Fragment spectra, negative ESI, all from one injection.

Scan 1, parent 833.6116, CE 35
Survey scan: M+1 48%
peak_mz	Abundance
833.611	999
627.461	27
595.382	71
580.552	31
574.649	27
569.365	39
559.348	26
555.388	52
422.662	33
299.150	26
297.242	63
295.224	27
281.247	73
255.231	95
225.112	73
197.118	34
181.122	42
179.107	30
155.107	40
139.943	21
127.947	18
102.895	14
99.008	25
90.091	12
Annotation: Ion formula probably C49H85O10-. Retention time: 218 s.
Assigned peaks: 99.008 C4H3O3-; 155.107 C9H15O2-; 179.107 C11H15O2-; 181.122 C11H17O2-; 197.118 C11H17O3-; 225.112 C12H17O4-; 255.231 C16H31O2-; 281.247 C18H33O2-; 297.242 C18H33O3-; 555.388 C31H55O8-; 569.365 C31H53O9-; 595.382 C33H55O9-; 627.461 C39H63O6-; 833.611 precursor

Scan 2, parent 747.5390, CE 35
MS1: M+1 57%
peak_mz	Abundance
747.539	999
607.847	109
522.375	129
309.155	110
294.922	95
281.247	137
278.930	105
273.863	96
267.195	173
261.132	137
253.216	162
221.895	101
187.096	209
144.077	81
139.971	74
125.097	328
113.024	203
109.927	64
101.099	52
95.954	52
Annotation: Not annotated. Retention time: 216 s.

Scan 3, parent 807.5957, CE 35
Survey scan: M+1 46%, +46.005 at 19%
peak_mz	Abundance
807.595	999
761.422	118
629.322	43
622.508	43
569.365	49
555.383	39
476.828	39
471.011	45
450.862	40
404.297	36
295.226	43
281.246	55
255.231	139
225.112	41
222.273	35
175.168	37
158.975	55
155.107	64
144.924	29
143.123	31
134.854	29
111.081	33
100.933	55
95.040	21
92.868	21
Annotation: No annotation. Retention time: 217 s.

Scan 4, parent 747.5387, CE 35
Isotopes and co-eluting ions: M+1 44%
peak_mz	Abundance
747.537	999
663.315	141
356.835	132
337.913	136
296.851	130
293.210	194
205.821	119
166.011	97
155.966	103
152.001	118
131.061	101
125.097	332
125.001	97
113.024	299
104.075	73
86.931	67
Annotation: Unknown. Retention time: 219 s.

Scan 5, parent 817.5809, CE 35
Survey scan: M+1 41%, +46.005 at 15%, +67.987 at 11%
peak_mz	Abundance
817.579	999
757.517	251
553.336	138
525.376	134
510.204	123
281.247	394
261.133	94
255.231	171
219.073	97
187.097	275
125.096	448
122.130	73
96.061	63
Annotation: Ion formula probably C48H81O10-. Retention time: 216 s.
Assigned peaks: 125.096 C8H13O-; 187.097 C9H15O4-; 255.231 C16H31O2-; 261.133 C12H21O6-; 281.247 C18H33O2-; 525.376 C30H53O7-; 553.336 C30H49O9-; 817.579 precursor

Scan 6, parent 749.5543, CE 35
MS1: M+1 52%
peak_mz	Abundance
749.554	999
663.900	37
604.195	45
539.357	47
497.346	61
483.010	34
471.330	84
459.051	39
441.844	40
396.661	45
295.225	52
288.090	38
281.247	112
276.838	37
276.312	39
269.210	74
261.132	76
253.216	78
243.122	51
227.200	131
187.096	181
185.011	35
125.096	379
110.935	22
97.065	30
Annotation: Formula candidates: C44H77O9- (score 0.87, explains 66%). The first would be C44H78O9 as [M-H]-. Assuming C44H77O9-: fragment formulas: 539.357 C30H51O8-, 497.346 C28H49O7-, 471.330 C26H47O7-, 281.247 C18H33O2-, 269.210 C16H29O3-, 261.132 C12H21O6-, 253.216 C16H29O2-, 243.122 C12H19O5-, 227.200 C14H27O2-, 187.096 C9H15O4-, 125.096 C8H13O-, 97.065 C6H9O-. Retention time: 215 s.

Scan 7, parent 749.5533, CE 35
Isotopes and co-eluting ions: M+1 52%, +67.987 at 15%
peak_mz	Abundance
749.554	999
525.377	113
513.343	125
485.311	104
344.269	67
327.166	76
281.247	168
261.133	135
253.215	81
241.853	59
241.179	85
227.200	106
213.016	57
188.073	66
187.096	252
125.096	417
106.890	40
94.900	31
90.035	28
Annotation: Unknown. Retention time: 218 s.

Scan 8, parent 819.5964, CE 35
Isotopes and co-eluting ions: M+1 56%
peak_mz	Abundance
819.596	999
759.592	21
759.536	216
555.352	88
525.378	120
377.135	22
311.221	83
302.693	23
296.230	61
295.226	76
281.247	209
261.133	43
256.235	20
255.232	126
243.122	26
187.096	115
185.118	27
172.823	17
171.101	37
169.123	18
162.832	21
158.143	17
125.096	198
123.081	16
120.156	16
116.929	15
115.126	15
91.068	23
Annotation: Ion formula probably C48H83O10-. Retention time: 217 s.
Assigned peaks: 123.081 C8H11O-; 125.096 C8H13O-; 169.123 C10H17O2-; 171.101 C9H15O3-; 185.118 C10H17O3-; 187.096 C9H15O4-; 243.122 C12H19O5-; 255.232 C16H31O2-; 261.133 C12H21O6-; 281.247 C18H33O2-; 295.226 C18H31O3-; 311.221 C18H31O4-; 525.378 C30H53O7-; 555.352 C30H51O9-; 759.536 C45H75O9- loss of C3H8O; 819.596 precursor

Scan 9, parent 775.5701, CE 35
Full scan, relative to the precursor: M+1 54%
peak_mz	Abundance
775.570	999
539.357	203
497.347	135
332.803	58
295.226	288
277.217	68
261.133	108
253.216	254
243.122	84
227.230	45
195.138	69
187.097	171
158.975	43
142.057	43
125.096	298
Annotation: Ion formula probably C46H79O9-. Retention time: 215 s.
Assigned peaks: 125.096 C8H13O-; 187.097 C9H15O4-; 195.138 C12H19O2-; 243.122 C12H19O5-; 253.216 C16H29O2-; 261.133 C12H21O6-; 277.217 C18H29O2-; 295.226 C18H31O3-; 497.347 C28H49O7-; 539.357 C30H51O8-; 775.570 precursor

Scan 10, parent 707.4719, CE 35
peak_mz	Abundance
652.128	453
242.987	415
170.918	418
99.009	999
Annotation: Ion formula probably C40H67O10-. The spectrum may be mixed. Retention time: 216 s.

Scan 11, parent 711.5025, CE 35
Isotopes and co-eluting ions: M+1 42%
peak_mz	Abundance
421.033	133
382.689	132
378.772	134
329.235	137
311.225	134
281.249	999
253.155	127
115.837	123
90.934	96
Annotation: Ion formula probably C40H71O10-. Retention time: 217 s.

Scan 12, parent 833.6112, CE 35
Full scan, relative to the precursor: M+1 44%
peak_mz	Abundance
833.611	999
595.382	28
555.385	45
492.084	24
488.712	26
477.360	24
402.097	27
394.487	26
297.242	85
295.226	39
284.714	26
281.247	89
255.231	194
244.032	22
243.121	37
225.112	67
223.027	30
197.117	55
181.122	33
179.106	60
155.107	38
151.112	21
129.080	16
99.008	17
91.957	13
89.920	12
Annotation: Ion formula probably C49H85O10-. Retention time: 215 s.
Assigned peaks: 99.008 C4H3O3-; 151.112 C10H15O-; 155.107 C9H15O2-; 179.106 C11H15O2-; 181.122 C11H17O2-; 197.117 C11H17O3-; 225.112 C12H17O4-; 255.231 C16H31O2-; 281.247 C18H33O2-; 295.226 C18H31O3-; 297.242 C18H33O3-; 595.382 C33H55O9-; 833.611 precursor

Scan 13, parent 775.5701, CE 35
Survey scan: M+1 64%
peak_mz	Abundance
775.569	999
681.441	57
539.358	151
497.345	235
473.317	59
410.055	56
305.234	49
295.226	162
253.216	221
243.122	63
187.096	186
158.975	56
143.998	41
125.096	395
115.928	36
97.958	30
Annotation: Ion formula probably C46H79O9-. Retention time: 219 s.
Assigned peaks: 125.096 C8H13O-; 187.096 C9H15O4-; 243.122 C12H19O5-; 253.216 C16H29O2-; 295.226 C18H31O3-; 497.345 C28H49O7-; 775.569 precursor

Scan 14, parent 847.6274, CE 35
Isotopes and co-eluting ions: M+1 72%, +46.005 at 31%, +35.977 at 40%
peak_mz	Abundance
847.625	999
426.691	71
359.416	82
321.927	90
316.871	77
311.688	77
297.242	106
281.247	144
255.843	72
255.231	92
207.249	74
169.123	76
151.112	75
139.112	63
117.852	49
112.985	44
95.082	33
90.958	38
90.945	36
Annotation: No annotation. Retention time: 218 s.

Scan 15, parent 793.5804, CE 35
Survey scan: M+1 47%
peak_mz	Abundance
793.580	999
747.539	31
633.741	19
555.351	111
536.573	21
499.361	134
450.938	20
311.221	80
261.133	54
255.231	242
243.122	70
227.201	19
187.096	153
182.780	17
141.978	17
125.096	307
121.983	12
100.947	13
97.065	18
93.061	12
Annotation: Ion formula probably C46H81O10-. Retention time: 217 s.
Assigned peaks: 97.065 C6H9O-; 125.096 C8H13O-; 187.096 C9H15O4-; 227.201 C14H27O2-; 243.122 C12H19O5-; 255.231 C16H31O2-; 261.133 C12H21O6-; 311.221 C18H31O4-; 499.361 C28H51O7-; 555.351 C30H51O9-; 747.539 C44H75O9- loss of C2H6O; 793.580 precursor

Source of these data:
Organism or sample type: Homo sapiens
Mass spectrometer: Obitrap ID-X Tribrid
Sample: method: HILIC, negative ESI, metabolomics; decomposition stage: Fresh; material: tibial bone; time: 2-10 days (fresh, pre-placement); clinical group: deceased body donor
Project: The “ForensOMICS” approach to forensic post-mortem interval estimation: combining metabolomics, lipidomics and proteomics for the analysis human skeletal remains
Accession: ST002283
